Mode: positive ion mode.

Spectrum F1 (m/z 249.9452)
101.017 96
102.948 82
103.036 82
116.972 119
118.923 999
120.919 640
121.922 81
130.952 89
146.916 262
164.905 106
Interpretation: Reads as inorganic or metal-containing ion. Confidence 0.65. Elutes at 0.6 min.

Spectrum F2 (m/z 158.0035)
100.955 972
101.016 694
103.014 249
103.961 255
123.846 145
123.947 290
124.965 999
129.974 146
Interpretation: Reads as inorganic or metal-containing ion. Confidence 0.65. Elutes at 0.7 min.

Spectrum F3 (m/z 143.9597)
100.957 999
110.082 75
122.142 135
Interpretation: Reads as inorganic or metal-containing ion. This scan alone may not settle the call. Confidence 0.78. Elutes at 0.7 min.

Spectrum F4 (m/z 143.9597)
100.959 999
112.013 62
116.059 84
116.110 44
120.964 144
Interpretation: Reads as inorganic or metal-containing ion. Confidence 0.65. Elutes at 0.8 min.

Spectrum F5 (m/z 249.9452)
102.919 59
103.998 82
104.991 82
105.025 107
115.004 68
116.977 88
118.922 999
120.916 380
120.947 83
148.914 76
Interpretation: Reads as inorganic or metal-containing ion. Confidence 0.65. Elutes at 0.8 min.

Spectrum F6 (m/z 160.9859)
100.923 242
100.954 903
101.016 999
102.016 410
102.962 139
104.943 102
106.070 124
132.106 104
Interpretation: Reads as inorganic or metal-containing ion. This scan alone may not settle the call. Confidence 0.78. Elutes at 0.8 min.

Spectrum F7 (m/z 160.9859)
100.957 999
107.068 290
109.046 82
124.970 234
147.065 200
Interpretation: Reads as inorganic or metal-containing ion. This scan alone may not settle the call. Confidence 0.78. Elutes at 0.9 min.

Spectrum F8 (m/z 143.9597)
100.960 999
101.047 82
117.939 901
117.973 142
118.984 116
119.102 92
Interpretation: Reads as inorganic or metal-containing ion. Confidence 0.65. Elutes at 0.9 min.

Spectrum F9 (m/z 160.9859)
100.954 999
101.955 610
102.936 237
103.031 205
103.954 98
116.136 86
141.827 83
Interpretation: Reads as inorganic or metal-containing ion. Confidence 0.80. Elutes at 1.0 min.

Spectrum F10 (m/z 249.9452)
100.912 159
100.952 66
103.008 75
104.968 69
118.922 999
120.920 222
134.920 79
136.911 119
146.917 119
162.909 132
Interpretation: Reads as inorganic or metal-containing ion. Confidence 0.65. Elutes at 1.0 min.

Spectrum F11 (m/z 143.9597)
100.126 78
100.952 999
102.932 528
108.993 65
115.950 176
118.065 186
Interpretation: Reads as inorganic or metal-containing ion. Confidence 0.65. Elutes at 1.0 min.

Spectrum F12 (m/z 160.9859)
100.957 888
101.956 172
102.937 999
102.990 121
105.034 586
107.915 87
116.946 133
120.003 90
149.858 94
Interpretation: Reads as inorganic or metal-containing ion. Confidence 0.65. Elutes at 1.1 min.

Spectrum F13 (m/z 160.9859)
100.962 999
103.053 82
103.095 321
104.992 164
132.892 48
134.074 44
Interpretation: Reads as inorganic or metal-containing ion. This scan alone may not settle the call. Confidence 0.78. Elutes at 1.1 min.

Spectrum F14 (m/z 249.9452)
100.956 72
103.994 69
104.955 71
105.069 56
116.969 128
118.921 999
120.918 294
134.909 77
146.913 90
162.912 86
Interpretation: Reads as inorganic or metal-containing ion. Confidence 0.65. Elutes at 1.2 min.

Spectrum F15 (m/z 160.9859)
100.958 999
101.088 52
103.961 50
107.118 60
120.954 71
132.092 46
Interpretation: Reads as inorganic or metal-containing ion. Confidence 0.65. Elutes at 1.4 min.

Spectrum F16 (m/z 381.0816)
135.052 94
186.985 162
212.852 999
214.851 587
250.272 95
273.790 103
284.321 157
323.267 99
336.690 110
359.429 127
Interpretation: Reads as inorganic or metal-containing ion. Confidence 0.65. Elutes at 1.7 min.

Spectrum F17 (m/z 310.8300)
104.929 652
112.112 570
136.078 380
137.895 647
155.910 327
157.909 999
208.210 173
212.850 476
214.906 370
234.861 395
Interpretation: Reads as inorganic or metal-containing ion. Confidence 0.65. Elutes at 1.9 min.

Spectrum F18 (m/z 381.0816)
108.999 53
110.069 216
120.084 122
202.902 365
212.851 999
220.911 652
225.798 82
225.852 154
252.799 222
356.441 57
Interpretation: Reads as inorganic or metal-containing ion. Confidence 0.65. Elutes at 1.9 min.

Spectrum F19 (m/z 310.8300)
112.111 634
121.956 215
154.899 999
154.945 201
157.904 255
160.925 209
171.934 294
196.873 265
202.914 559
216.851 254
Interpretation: Reads as inorganic or metal-containing ion. Confidence 0.65. Elutes at 1.9 min.

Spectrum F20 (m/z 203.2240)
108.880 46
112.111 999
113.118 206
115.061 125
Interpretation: Ion formula probably C10H27N4+. Much of the strong signal is not assigned to this ion. Elutes at 2.0 min.

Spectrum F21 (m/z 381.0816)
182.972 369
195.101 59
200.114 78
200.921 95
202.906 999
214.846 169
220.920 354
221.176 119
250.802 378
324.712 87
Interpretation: Reads as inorganic or metal-containing ion. Confidence 0.65. Elutes at 2.0 min.

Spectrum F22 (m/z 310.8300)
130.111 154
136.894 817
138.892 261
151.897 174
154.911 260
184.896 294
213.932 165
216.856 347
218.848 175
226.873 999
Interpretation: Reads as inorganic or metal-containing ion. Confidence 0.65. Elutes at 2.0 min.

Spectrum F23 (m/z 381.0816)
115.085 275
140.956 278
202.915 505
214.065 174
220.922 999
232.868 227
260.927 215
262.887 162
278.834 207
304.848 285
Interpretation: Reads as inorganic or metal-containing ion. Confidence 0.65. Elutes at 2.1 min.

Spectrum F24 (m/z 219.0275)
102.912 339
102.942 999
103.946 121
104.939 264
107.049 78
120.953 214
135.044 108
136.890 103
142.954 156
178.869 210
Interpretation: Reads as inorganic or metal-containing ion. Confidence 0.65. Elutes at 2.2 min.

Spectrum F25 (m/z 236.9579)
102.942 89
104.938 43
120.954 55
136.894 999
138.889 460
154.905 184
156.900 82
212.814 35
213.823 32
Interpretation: Reads as inorganic or metal-containing ion. Confidence 0.80. Elutes at 2.2 min.

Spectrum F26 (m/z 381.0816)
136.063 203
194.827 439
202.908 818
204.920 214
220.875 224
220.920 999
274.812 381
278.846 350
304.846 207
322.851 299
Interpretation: Reads as inorganic or metal-containing ion. Confidence 0.65. Elutes at 2.2 min.

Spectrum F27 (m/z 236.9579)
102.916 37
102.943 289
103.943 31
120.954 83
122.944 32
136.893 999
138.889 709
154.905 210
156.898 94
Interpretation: Reads as inorganic or metal-containing ion. Confidence 0.80. Elutes at 2.3 min.

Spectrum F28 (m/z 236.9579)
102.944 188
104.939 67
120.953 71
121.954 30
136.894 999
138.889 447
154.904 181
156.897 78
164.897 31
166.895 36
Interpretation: Reads as inorganic or metal-containing ion. Confidence 0.80. Elutes at 2.4 min.

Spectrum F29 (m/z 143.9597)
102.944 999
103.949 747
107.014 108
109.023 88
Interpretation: Reads as inorganic or metal-containing ion. Confidence 0.65. Elutes at 2.4 min.

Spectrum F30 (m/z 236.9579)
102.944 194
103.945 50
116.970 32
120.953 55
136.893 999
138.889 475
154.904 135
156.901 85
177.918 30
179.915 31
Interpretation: Reads as inorganic or metal-containing ion. Confidence 0.80. Elutes at 2.5 min.

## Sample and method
Acquired on: 6530 QTOF/MS
Run type: blank
Project: sildenafil citrate in vitro metabolism data at human, rat, mouse, monkey, dog microsome
Accession: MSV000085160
